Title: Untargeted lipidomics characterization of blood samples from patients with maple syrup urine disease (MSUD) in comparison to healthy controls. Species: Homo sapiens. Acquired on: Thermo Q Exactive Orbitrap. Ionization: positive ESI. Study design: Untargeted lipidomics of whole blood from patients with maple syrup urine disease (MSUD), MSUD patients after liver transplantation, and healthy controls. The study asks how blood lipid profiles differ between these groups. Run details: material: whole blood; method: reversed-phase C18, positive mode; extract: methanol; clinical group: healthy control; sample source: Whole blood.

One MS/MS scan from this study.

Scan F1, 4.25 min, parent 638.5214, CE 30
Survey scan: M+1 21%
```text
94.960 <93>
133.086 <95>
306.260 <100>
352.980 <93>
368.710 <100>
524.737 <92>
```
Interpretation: Reads as inorganic or metal-containing ion.
